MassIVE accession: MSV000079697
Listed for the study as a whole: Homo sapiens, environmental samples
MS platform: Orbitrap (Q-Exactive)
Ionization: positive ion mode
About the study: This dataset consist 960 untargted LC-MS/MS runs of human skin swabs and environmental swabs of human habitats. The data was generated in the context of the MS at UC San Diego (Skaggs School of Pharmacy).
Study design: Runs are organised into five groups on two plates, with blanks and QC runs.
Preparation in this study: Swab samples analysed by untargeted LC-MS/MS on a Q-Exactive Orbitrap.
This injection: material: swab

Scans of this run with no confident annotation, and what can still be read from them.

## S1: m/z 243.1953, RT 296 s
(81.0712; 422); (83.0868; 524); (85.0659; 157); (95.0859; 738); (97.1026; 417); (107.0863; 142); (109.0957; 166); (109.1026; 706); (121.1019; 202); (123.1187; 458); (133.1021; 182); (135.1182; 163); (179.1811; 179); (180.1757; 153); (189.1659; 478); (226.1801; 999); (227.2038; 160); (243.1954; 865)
Fragment formulas: 121.1019 C9H13+, 95.0859 C7H11+. Ion C14H27O3+, likely [M+H]+ of C14H26O3; structure open.

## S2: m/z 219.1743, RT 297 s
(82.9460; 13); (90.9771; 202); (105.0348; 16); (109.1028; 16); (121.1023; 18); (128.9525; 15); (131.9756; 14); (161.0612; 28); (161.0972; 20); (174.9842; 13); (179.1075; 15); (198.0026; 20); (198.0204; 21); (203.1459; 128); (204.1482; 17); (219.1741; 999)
Ion formula probably C15H23O+.

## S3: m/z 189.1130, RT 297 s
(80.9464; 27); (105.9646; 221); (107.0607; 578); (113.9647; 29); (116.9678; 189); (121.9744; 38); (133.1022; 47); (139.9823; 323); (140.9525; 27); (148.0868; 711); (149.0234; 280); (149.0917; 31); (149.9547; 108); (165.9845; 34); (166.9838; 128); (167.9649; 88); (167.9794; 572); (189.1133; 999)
Ion formula probably C9H17O4+. The call may need more than this one scan. Some main peaks are unassigned, so the spectrum may be mixed.

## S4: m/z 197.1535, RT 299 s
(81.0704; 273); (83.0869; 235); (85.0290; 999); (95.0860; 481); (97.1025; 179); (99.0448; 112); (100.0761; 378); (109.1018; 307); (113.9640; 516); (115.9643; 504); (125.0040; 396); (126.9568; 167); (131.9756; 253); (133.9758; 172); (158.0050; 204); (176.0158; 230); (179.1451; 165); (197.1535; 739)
The ion is C12H21O2+.

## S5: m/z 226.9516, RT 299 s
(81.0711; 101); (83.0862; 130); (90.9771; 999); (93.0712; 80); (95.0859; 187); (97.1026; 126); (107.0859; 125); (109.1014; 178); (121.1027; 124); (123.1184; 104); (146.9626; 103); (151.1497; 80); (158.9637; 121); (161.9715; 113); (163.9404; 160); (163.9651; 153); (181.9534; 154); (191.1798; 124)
Probably not a sample metabolite as such: salt cluster ion, C3H3O6Na4+. Confidence 0.94.

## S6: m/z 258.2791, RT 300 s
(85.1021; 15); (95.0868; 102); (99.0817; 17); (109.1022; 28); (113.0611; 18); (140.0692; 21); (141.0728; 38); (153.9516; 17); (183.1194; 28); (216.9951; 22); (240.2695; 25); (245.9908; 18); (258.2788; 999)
Precursor loses H2O to 240.2695. Ion formula probably C16H36NO+.

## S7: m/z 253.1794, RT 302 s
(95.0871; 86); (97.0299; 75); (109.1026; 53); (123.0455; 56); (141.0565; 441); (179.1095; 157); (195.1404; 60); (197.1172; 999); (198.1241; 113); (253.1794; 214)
Precursor loses C4H8 to 197.1172. Ion C15H25O3+, likely [M+H]+ of C15H24O3; structure open. A better scan would help confirm this. Confidence 0.89.

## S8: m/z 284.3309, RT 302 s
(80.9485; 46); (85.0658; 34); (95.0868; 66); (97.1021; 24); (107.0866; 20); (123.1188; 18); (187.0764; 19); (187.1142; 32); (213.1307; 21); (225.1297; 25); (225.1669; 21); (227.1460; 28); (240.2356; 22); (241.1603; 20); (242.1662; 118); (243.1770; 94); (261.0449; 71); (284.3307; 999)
Ion formula probably C19H42N+.
